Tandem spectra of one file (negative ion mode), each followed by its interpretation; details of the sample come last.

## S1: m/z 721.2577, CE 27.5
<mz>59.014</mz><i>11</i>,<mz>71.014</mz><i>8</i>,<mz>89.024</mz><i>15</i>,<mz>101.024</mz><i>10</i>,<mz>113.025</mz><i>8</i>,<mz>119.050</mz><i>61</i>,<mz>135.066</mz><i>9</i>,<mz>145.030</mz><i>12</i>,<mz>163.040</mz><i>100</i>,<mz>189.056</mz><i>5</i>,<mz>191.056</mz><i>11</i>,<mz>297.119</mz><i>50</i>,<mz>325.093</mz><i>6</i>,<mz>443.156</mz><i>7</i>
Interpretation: Tentative formulas, best first: C31H45O19- 0.68. Under C31H45O19-: fragments: 443.156 C20H27O11-, 325.093 C15H17O8-, 297.119 C11H21O9-, 191.056 C7H11O6-, 189.056 C11H9O3-, 163.040 C9H7O3-, 145.030 C9H5O2-, 135.066 C5H11O4-, 119.050 C8H7O-, 113.025 C5H5O3-, 101.024 C4H5O3-, 89.024 C3H5O3-, 71.014 C3H3O2-, 59.014 C2H3O2-.

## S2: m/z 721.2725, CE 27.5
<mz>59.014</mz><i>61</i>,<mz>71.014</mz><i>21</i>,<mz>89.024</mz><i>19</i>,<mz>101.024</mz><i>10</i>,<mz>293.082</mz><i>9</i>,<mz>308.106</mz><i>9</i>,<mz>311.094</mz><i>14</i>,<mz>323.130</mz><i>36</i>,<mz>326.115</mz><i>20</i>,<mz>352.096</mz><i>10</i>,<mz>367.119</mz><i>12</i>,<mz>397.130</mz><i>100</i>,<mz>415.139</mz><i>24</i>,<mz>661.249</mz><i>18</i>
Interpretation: Tentative composition C35H45O16-. (p = 0.67).
Fragment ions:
  59.014 C2H3O2-
  71.014 C3H3O2-
  89.024 C3H5O3-
  101.024 C4H5O3-
  293.082 C18H13O4-
  323.130 C20H19O4-
  326.115 C19H18O5-•
  367.119 C21H19O6-
  397.130 C22H21O7-
  415.139 C22H23O8-
  661.249 C33H41O14- (C2H4O2 lost)

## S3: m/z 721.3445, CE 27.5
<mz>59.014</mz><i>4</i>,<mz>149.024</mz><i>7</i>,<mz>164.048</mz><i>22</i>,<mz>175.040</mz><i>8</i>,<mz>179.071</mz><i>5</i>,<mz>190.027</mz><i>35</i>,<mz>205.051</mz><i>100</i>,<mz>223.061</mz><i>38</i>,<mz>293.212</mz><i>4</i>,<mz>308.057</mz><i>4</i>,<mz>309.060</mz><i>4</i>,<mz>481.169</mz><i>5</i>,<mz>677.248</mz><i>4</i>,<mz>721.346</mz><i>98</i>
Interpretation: Tentative composition C37H53O14-. (p = 0.51).
Fragment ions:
  59.014 C2H3O2-
  149.024 C8H5O3-
  164.048 C9H8O3-•
  175.040 C10H7O3-
  179.071 C10H11O3-
  190.027 C10H6O4-•
  205.051 C11H9O4-
  223.061 C11H11O5-
  721.346 precursor

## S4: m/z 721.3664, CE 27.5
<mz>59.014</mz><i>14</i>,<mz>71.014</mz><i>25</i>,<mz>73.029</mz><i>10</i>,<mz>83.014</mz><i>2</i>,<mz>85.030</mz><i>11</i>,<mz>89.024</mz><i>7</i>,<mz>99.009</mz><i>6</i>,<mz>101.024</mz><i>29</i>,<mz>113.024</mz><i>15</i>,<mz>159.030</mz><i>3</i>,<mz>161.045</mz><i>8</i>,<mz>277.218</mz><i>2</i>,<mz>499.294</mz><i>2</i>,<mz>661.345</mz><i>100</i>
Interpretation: Tentative composition C34H57O16-. (p = 0.86).
Fragment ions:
  59.014 C2H3O2-
  71.014 C3H3O2-
  73.029 C3H5O2-
  85.030 C4H5O2-
  89.024 C3H5O3-
  99.009 C4H3O3-
  101.024 C4H5O3-
  113.024 C5H5O3-
  161.045 C6H9O5-
  661.345 C32H53O14- (C2H4O2 lost)

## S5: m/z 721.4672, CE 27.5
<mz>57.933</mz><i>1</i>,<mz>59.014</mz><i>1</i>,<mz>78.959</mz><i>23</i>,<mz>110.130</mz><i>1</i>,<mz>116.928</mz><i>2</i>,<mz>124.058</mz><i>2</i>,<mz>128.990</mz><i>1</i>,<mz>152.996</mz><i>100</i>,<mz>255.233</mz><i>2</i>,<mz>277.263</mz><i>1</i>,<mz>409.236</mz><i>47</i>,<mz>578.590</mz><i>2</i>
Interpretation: Tentative formulas, best first: C37H70O11P- 0.77; C38H66N4O7P- 0.09. The first would be C37H71O11P as [M-H]-. Under C37H70O11P-: main product ions: 409.236 C19H38O7P-, 152.996 C3H6O5P-, 78.959 O3P-.

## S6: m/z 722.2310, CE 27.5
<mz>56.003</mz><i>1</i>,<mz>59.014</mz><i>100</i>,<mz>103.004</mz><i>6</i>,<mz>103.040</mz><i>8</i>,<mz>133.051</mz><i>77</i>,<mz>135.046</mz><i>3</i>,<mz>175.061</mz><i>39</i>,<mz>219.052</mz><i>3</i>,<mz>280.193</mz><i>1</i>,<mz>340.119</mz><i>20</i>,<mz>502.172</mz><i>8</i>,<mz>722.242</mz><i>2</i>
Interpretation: Tentative formulas, best first: C33H40NO17- 0.89. The first would be C33H41NO17 as [M-H]-. Under C33H40NO17-: fragments: 502.172 C25H28NO10-, 340.119 C19H18NO5-, 175.061 C7H11O5-, 133.051 C5H9O4-, 103.040 C4H7O3-, 103.004 C3H3O4-, 59.014 C2H3O2-.

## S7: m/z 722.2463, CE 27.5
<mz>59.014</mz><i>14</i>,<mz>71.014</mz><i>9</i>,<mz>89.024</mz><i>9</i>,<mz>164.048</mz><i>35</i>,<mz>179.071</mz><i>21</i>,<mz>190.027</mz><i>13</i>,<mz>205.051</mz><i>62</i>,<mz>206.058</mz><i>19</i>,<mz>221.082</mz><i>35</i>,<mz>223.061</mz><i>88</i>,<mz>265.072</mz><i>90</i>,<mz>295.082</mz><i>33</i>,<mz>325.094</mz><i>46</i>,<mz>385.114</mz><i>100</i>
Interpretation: Tentative formulas, best first: C37H40NO14- 0.58. The first would be C37H41NO14 as [M-H]-. Under C37H40NO14-: assigned ions: 385.114 C17H21O10-, 325.094 C15H17O8-, 295.082 C14H15O7-, 265.072 C13H13O6-, 223.061 C11H11O5-, 221.082 C12H13O4-, 205.051 C11H9O4-, 179.071 C10H11O3-, 89.024 C3H5O3-, 71.014 C3H3O2-, 59.014 C2H3O2-.

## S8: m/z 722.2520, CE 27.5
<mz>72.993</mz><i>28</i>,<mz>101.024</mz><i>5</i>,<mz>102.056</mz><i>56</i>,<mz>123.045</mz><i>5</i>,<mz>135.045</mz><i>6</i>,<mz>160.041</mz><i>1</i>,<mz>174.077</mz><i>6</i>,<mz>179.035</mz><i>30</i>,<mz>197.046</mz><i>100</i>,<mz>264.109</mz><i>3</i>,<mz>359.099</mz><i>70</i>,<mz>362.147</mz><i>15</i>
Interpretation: Tentative formulas, best first: C30H44NO19- 0.86; C41H41NO9P- 0.09. Under C30H44NO19-: assigned ions: 362.147 C15H24NO9-, 359.099 C15H19O10-, 197.046 C9H9O5-, 179.035 C9H7O4-, 174.077 C7H12NO4-, 135.045 C8H7O2-, 123.045 C7H7O2-, 102.056 C4H8NO2-, 101.024 C4H5O3-, 72.993 C2HO3-.

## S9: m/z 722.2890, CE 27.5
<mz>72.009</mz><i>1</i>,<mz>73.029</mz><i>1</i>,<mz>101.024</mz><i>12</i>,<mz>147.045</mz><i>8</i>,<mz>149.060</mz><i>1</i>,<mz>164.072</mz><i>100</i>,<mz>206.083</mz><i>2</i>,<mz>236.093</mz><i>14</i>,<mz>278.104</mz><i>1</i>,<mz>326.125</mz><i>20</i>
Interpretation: Tentative formulas, best first: C31H48NO18- 0.78. Under C31H48NO18-: fragments: 326.125 C15H20NO7-, 236.093 C12H14NO4-, 164.072 C9H10NO2-, 147.045 C9H7O2-, 101.024 C4H5O3-.

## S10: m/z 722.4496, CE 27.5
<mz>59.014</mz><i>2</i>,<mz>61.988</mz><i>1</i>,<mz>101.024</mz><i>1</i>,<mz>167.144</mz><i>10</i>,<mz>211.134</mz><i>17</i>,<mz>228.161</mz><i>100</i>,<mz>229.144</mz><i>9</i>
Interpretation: Tentative formulas, best first: C39H64NO11- 0.62. The first would be C39H65NO11 as [M-H]-. Under C39H64NO11-: peaks explained: 229.144 C12H21O4-, 228.161 C12H22NO3-, 211.134 C12H19O3-, 167.144 C11H19O-.

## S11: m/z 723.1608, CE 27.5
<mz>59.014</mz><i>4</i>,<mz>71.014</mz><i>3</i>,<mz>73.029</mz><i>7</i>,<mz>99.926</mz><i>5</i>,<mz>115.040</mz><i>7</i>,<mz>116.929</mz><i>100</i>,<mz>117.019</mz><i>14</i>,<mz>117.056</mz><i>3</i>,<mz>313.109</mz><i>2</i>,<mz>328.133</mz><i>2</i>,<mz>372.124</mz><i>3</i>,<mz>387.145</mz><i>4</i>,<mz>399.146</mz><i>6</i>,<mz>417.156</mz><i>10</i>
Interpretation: Small ions: 115.040 C5H7O3-, 73.029 C3H5O2-.

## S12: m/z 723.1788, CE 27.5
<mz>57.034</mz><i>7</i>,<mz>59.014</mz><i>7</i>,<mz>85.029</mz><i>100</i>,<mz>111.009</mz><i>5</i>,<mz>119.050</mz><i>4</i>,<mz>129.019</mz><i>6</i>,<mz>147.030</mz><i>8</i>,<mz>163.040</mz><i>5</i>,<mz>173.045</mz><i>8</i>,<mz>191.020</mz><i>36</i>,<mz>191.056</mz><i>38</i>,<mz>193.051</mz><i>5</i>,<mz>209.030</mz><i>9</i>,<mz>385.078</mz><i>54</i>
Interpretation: Tentative formulas, best first: C32H35O19- 0.84; C43H32O9P- 0.10. The first would be C32H36O19 as [M-H]-. Under C32H35O19-: fragment formulas: 385.078 C16H17O11-, 209.030 C6H9O8-, 193.051 C10H9O4-, 191.056 C7H11O6-, 191.020 C6H7O7-, 173.045 C7H9O5-, 163.040 C9H7O3-, 147.030 C5H7O5-, 129.019 C5H5O4-, 119.050 C8H7O-, 111.009 C5H3O3-, 85.029 C4H5O2-, 59.014 C2H3O2-, 57.034 C3H5O-.

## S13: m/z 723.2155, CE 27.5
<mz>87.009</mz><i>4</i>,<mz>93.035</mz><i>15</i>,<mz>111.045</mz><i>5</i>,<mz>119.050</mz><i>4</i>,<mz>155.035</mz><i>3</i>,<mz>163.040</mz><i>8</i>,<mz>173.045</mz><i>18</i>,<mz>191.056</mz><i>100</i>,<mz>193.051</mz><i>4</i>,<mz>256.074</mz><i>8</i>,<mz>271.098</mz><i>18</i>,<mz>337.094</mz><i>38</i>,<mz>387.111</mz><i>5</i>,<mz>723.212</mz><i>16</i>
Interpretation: Tentative composition C33H39O18-. (p = 0.85).
Fragment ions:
  87.009 C3H3O3-
  93.035 C6H5O-
  111.045 C6H7O2-
  163.040 C9H7O3-
  173.045 C7H9O5-
  191.056 C7H11O6-
  271.098 C16H15O4-
  337.094 C16H17O8-
  723.212 precursor

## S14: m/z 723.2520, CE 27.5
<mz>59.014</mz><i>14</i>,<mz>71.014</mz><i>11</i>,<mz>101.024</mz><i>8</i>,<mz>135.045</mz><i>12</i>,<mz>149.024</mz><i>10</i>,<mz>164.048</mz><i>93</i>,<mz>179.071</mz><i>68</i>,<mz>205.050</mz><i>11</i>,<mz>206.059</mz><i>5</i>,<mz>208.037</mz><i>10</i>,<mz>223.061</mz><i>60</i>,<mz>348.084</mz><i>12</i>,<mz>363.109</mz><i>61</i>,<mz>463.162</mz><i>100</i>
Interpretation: Tentative formulas, best first: C34H43O17- 0.68; C35H39N4O13- 0.10. The first would be C34H44O17 as [M-H]-. Under C34H43O17-: peaks explained: 463.162 C23H27O10-, 363.109 C18H19O8-, 223.061 C11H11O5-, 205.050 C11H9O4-, 179.071 C10H11O3-, 149.024 C8H5O3-, 135.045 C8H7O2-, 101.024 C4H5O3-, 71.014 C3H3O2-, 59.014 C2H3O2-.

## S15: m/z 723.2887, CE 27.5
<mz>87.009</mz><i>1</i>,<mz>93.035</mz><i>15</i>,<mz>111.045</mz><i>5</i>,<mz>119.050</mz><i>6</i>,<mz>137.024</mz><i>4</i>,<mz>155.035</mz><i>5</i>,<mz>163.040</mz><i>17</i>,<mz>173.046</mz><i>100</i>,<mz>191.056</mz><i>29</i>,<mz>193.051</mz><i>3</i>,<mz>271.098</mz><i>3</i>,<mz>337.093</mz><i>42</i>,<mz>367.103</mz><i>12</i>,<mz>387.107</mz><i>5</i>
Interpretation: Small ions: 93.035 C6H5O-. Tentative formulas, best first: C36H43N4O12- 0.08.

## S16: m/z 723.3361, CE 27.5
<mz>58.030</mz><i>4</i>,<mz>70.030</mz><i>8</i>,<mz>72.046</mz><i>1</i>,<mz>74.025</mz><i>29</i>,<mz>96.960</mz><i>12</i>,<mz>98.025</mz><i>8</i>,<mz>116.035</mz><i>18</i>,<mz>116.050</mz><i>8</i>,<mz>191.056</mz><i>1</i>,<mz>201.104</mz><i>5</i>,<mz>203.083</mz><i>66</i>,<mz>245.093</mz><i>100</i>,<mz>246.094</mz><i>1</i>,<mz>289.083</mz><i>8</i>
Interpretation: Small ions: 116.050 C8H6N-, 116.035 C4H6NO3-, 98.025 C4H4NO2-, 74.025 C2H4NO2-, 70.030 C3H4NO-. Commonly read as 74.025 (glycinate), though other structures fit.

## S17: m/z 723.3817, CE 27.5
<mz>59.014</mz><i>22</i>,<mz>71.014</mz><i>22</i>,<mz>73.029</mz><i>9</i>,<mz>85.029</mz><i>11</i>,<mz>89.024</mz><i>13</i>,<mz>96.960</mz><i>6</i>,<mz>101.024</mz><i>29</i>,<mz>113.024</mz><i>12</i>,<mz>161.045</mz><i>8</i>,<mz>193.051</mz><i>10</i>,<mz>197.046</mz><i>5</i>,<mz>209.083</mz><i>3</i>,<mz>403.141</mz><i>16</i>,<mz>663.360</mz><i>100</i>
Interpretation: Tentative composition C34H59O16-. (p = 0.83).
Fragment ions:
  59.014 C2H3O2-
  71.014 C3H3O2-
  73.029 C3H5O2-
  85.029 C4H5O2-
  89.024 C3H5O3-
  101.024 C4H5O3-
  113.024 C5H5O3-
  161.045 C6H9O5-
  193.051 C10H9O4-
  197.046 C9H9O5-
  663.360 C32H55O14- (C2H4O2 lost)

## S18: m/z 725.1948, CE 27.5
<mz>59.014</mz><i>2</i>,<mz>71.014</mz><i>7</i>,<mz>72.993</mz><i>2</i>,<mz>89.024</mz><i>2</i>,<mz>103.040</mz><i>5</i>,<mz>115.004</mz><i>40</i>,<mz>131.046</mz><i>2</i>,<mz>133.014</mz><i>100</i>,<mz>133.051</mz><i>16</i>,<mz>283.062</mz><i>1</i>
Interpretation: Tentative composition C32H37O19-. (p = 0.52).
Fragment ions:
  71.014 C3H3O2-
  103.040 C4H7O3-
  115.004 C4H3O4-
  133.014 C4H5O5-
  133.051 C5H9O4-

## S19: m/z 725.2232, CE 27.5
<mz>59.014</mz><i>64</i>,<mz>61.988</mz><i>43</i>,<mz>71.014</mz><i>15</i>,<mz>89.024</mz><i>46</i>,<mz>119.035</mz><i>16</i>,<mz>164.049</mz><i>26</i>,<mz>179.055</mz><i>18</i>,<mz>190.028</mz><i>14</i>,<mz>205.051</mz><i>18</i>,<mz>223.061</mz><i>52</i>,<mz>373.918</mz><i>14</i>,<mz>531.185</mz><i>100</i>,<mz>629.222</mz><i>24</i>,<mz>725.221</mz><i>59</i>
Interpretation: Small ions: 119.035 C4H7O4-, 89.024 C3H5O3-, 71.014 C3H3O2-, 59.014 C2H3O2-. Commonly read as 89.024 (lactate), though other structures fit.

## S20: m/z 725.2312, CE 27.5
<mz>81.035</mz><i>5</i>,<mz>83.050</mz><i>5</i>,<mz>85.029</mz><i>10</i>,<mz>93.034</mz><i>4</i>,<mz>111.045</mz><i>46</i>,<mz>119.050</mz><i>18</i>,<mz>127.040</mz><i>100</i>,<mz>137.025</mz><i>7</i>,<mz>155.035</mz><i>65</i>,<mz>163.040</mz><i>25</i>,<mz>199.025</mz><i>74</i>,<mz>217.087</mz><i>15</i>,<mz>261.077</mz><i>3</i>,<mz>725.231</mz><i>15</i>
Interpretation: Tentative formulas, best first: C33H41O18- 0.79. The first would be C33H42O18 as [M-H]-. Under C33H41O18-: fragment formulas: 217.087 C13H13O3-, 199.025 C8H7O6-, 163.040 C9H7O3-, 155.035 C7H7O4-, 137.025 C7H5O3-, 127.040 C6H7O3-, 119.050 C8H7O-, 111.045 C6H7O2-, 93.034 C6H5O-, 85.029 C4H5O2-, 83.050 C5H7O-, 81.035 C5H5O-.

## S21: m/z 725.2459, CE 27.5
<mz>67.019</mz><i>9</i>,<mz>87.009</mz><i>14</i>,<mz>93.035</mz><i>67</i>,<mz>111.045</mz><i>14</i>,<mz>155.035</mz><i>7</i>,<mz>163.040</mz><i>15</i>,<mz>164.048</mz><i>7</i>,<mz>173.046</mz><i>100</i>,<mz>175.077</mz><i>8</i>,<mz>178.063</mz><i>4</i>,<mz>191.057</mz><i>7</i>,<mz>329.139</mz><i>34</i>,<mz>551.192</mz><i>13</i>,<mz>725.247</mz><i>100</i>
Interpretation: Tentative formulas, best first: C37H41O15- 0.74. The first would be C37H42O15 as [M-H]-. Under C37H41O15-: assigned ions: 551.192 C30H31O10-, 329.139 C19H21O5-, 191.057 C7H11O6-, 175.077 C11H11O2-, 173.046 C7H9O5-, 163.040 C9H7O3-, 155.035 C7H7O4-, 111.045 C6H7O2-, 93.035 C6H5O-, 87.009 C3H3O3-, 67.019 C4H3O-.

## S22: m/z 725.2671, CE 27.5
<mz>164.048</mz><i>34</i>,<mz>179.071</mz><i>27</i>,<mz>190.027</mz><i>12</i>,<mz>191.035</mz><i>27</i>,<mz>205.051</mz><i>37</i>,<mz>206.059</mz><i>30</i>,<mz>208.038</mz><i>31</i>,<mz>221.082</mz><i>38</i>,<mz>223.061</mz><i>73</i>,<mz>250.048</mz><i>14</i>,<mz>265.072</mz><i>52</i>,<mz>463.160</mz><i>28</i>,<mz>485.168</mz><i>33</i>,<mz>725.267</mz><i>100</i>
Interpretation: Likely formula C34H46O17 ([M-H]-, ion C34H45O17-). (p = 0.77).
Fragment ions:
  164.048 C9H8O3-•
  179.071 C10H11O3-
  190.027 C10H6O4-•
  191.035 C10H7O4-
  205.051 C11H9O4-
  206.059 C11H10O4-•
  208.038 C10H8O5-•
  221.082 C12H13O4-
  223.061 C11H11O5-
  250.048 C12H10O6-•
  265.072 C13H13O6-
  463.160 C23H27O10-
  485.168 C22H29O12-
  725.267 precursor

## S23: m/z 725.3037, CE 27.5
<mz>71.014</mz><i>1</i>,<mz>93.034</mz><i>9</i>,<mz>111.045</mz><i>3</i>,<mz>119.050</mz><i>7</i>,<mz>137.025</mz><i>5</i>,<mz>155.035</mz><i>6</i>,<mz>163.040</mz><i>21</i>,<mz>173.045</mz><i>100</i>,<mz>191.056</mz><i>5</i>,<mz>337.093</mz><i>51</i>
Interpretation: Tentative formulas, best first: C35H49O16- 0.87. The first would be C35H50O16 as [M-H]-. Under C35H49O16-: main product ions: 337.093 C16H17O8-, 191.056 C7H11O6-, 173.045 C7H9O5-, 163.040 C9H7O3-, 155.035 C7H7O4-, 137.025 C7H5O3-, 119.050 C8H7O-, 93.034 C6H5O-.

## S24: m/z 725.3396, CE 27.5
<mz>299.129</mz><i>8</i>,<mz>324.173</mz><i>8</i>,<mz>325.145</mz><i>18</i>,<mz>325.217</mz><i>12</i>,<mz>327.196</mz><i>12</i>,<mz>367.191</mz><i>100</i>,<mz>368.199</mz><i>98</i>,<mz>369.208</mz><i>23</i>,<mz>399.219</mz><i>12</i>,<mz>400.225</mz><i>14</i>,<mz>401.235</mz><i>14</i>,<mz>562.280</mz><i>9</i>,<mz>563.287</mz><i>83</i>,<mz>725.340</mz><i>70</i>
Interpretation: Tentative composition C36H53O15-. (p = 0.63).
Fragment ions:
  299.129 C18H19O4-
  325.145 C20H21O4-
  325.217 C22H29O2-
  327.196 C21H27O3-
  367.191 C23H27O4-
  368.199 C23H28O4-•
  369.208 C23H29O4-
  399.219 C24H31O5-
  400.225 C24H32O5-•
  401.235 C24H33O5-
  563.287 C30H43O10-
  725.340 precursor

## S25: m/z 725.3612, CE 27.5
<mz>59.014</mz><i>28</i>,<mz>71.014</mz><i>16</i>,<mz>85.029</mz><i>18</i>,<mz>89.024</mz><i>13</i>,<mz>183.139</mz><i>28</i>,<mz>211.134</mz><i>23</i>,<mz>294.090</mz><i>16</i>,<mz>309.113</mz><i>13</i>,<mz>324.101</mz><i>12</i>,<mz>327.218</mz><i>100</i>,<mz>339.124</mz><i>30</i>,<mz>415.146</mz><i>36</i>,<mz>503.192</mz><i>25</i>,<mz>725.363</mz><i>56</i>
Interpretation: Tentative composition C33H57O17-. (p = 0.56).
Fragment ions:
  59.014 C2H3O2-
  71.014 C3H3O2-
  85.029 C4H5O2-
  89.024 C3H5O3-
  183.139 C11H19O2-
  211.134 C12H19O3-
  294.090 C18H14O4-•
  309.113 C19H17O4-
  324.101 C19H16O5-•
  327.218 C18H31O5-
  339.124 C20H19O5-
  415.146 C15H27O13-
  725.363 precursor

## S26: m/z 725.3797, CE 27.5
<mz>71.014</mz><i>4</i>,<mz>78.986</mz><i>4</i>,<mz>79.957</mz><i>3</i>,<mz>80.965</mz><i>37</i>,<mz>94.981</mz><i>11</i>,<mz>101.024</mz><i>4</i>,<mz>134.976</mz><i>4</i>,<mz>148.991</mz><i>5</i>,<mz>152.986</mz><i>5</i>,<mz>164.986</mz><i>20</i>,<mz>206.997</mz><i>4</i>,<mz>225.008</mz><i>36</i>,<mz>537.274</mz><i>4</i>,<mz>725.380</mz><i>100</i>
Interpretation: Small ions: 101.024 C4H5O3-, 71.014 C3H3O2-.

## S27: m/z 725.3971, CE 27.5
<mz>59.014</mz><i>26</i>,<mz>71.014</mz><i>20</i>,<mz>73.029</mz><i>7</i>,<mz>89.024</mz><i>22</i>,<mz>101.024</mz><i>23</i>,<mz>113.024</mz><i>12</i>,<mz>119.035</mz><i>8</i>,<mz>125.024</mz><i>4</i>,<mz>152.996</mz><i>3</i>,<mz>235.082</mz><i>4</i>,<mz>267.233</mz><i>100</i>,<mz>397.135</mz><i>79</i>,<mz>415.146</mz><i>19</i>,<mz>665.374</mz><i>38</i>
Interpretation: Tentative composition C34H61O16-. (p = 0.73).
Fragment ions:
  59.014 C2H3O2-
  71.014 C3H3O2-
  73.029 C3H5O2-
  89.024 C3H5O3-
  101.024 C4H5O3-
  113.024 C5H5O3-
  119.035 C4H7O4-
  267.233 C17H31O2-
  397.135 C15H25O12-
  415.146 C15H27O13-
  665.374 C32H57O14- (C2H4O2 lost)

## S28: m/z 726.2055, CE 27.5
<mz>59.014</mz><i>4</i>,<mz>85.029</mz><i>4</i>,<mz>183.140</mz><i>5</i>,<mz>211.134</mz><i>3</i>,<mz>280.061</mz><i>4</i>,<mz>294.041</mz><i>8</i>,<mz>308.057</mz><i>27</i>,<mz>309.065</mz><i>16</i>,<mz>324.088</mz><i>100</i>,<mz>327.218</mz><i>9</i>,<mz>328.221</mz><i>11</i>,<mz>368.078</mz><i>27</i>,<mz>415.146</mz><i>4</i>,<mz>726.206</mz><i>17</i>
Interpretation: Tentative formulas, best first: C35H36NO16- 0.27.

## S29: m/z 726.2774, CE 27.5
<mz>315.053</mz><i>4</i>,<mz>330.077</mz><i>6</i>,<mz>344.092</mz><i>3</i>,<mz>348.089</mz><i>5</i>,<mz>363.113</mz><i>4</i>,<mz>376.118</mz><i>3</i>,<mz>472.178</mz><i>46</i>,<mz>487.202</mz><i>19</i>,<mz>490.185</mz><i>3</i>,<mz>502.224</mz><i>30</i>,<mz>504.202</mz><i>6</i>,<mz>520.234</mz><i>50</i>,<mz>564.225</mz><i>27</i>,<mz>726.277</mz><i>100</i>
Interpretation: Precursor loses C6H10O5 to 564.225. Tentative formulas, best first: C37H44NO14- 0.55. The first would be C37H45NO14 as [M-H]-. Under C37H44NO14-: peaks explained: 564.225 C31H34NO9-, 520.234 C30H34NO7-, 504.202 C29H30NO7-, 502.224 C30H32NO6-, 487.202 C19H35O14-, 472.178 C28H26NO6-, 376.118 C22H18NO5-, 348.089 C20H14NO5-, 344.092 C21H14NO4-, 330.077 C20H12NO4-.

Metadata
Organism listed for the study: Coptis chinensis
Mass spectrometer: Q Exactive
Study: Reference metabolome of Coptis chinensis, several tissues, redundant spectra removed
